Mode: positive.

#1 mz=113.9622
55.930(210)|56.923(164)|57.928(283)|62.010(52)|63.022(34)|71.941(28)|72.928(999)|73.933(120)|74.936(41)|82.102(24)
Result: Likely inorganic or metal-containing ion. A better scan would help confirm this. Retention 1.4 min.

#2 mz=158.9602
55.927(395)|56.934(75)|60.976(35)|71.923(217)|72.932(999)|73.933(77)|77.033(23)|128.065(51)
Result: Likely inorganic or metal-containing ion. Retention 1.5 min.

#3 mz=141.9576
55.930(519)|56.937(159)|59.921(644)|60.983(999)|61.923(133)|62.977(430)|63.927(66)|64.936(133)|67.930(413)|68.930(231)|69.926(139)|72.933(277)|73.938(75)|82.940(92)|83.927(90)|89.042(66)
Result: Likely inorganic or metal-containing ion. Retention 1.3 min.

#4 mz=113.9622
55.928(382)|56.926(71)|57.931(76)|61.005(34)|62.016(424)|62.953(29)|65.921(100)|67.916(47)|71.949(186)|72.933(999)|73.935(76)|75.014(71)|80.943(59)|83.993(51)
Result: Likely inorganic or metal-containing ion. A better scan would help confirm this. Retention 1.4 min.

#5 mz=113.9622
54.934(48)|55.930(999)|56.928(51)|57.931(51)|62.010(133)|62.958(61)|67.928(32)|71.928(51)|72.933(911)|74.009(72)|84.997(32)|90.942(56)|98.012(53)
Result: Likely inorganic or metal-containing ion. A better scan would help confirm this. Retention 1.5 min.

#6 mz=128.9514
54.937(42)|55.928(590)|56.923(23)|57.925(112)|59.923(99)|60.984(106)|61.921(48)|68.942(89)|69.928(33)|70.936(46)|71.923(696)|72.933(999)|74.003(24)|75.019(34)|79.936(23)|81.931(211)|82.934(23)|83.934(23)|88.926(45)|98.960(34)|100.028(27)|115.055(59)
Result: Likely inorganic or metal-containing ion. Retention 1.4 min.

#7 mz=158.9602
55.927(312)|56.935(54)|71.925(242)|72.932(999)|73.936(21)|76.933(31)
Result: Likely inorganic or metal-containing ion. Retention 1.4 min.

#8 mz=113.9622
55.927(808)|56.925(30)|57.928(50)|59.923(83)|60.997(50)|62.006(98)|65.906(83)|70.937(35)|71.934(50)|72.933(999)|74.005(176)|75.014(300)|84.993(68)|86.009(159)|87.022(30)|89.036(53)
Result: Likely inorganic or metal-containing ion. A better scan would help confirm this. Retention 1.5 min.

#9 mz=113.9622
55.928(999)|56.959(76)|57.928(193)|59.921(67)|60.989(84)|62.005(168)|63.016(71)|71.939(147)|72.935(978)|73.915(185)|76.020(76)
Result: Likely inorganic or metal-containing ion. Retention 1.5 min.

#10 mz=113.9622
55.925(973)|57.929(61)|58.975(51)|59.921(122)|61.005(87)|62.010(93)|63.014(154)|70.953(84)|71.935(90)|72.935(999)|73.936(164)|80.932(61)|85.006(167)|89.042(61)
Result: Likely inorganic or metal-containing ion. A better scan would help confirm this. Retention 1.4 min.

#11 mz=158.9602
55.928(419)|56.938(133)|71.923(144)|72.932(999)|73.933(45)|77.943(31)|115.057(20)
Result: Likely inorganic or metal-containing ion. Retention 1.6 min.

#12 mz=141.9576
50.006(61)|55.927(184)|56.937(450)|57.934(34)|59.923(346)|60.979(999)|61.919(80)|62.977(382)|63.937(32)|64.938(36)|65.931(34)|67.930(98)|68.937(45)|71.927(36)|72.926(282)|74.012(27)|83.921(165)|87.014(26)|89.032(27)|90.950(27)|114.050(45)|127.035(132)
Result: Likely inorganic or metal-containing ion. A better scan would help confirm this. Retention 1.3 min.

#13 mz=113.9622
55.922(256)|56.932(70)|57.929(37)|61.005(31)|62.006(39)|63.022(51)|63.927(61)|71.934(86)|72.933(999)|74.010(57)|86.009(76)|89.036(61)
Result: Likely inorganic or metal-containing ion. A better scan would help confirm this. Retention 1.4 min.

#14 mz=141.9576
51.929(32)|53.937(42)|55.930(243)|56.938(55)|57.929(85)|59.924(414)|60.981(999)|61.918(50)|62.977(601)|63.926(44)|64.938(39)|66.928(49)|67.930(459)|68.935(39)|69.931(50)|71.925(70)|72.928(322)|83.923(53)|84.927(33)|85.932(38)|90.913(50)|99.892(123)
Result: Likely inorganic or metal-containing ion. A better scan would help confirm this. Retention 1.4 min.

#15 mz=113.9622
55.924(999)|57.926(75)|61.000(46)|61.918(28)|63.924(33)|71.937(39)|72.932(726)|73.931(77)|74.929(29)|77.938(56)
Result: Likely inorganic or metal-containing ion. A better scan would help confirm this. Retention 1.3 min.

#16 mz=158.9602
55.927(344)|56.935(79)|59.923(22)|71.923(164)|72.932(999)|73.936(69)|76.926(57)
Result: Likely inorganic or metal-containing ion. Retention 1.3 min.

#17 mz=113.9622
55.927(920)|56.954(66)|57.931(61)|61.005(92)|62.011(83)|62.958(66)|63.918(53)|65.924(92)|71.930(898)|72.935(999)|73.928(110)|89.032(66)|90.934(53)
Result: Likely inorganic or metal-containing ion. A better scan would help confirm this. Retention 1.4 min.

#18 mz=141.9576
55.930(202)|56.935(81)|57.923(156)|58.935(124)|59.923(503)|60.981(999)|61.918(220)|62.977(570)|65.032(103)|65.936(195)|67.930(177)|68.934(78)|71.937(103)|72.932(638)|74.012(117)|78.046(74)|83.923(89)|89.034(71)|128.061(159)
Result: Likely inorganic or metal-containing ion. A better scan would help confirm this. Retention 1.4 min.

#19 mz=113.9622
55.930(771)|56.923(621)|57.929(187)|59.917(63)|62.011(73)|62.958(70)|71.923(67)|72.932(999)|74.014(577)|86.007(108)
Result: Likely inorganic or metal-containing ion. A better scan would help confirm this. Retention 1.5 min.

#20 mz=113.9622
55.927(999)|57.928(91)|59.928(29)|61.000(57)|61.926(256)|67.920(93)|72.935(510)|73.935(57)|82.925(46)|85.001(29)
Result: Likely inorganic or metal-containing ion. A better scan would help confirm this. Retention 1.4 min.

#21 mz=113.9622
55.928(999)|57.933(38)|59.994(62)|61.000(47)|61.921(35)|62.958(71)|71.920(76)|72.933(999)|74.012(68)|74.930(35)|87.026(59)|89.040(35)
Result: Likely inorganic or metal-containing ion. A better scan would help confirm this. Retention 1.3 min.

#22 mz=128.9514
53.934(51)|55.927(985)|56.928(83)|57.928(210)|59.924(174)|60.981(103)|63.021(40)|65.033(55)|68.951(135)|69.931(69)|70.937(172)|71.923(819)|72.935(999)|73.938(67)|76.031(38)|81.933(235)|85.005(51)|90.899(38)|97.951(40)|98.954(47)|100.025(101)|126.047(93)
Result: Likely inorganic or metal-containing ion. A better scan would help confirm this. Retention 1.3 min.

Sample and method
Species: Tasmannia piperita
Acquired on: Xevo G2 XS Tof
Preparation in this study: Plant extract analysed by UPLC-QTOF (Xevo G2 XS) in data-dependent acquisition mode.
Study design: Metabolomics profiling of an extract of the plant Tasmannia piperita, studied as a natural fungicide. Runs include data-dependent acquisitions of different extract preparations and acquisitions at different collision energy ramps.
Material: plant extract
Method: collision energy ramp 45-60 V
Dataset: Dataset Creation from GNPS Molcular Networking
